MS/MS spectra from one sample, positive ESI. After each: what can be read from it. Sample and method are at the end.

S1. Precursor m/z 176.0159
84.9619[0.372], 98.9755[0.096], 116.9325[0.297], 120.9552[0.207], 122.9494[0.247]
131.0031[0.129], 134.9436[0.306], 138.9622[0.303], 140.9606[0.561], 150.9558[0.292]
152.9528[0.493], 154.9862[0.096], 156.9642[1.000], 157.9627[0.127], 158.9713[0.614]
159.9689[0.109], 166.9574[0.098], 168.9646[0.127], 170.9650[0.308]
Likely inorganic or metal-containing ion. RT = 2.3 min

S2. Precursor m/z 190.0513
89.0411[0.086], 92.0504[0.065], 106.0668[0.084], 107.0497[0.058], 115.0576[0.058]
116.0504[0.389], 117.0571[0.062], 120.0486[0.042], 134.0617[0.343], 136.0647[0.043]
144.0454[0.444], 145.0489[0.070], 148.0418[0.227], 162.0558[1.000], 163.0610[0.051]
Likely metal adduct ion. RT = 3.2 min

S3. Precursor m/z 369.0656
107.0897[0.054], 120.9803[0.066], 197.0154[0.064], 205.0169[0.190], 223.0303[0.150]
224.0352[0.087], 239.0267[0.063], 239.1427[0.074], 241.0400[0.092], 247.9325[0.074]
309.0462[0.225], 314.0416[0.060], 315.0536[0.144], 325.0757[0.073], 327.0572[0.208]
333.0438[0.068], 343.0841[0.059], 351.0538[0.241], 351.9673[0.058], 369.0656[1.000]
Losses from the precursor: 2 H2O to 333.0438, C2H2O to 327.0572, CO2 to 325.0757, C2H4O2 to 309.0462. Ranked ion formulas (unconfirmed): C19H14ClN2O4+ (75% of fragment height). RT = 4.6 min

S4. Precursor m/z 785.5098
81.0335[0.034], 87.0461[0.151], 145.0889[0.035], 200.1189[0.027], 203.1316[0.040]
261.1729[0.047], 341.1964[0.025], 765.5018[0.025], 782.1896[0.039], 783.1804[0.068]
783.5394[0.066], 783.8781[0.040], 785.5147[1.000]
Losses from the precursor: HF to 765.5018. Low-mass fragments fit 87.0461 C4H7O2+. RT = 10.2 min

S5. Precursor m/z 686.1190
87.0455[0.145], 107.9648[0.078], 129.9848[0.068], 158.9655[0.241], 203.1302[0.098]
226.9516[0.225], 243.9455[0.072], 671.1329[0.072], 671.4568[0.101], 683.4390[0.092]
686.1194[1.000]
Likely inorganic or metal-containing ion. RT = 11.8 min

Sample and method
Sample origin: Mus musculus
MS platform: maXis
Preparation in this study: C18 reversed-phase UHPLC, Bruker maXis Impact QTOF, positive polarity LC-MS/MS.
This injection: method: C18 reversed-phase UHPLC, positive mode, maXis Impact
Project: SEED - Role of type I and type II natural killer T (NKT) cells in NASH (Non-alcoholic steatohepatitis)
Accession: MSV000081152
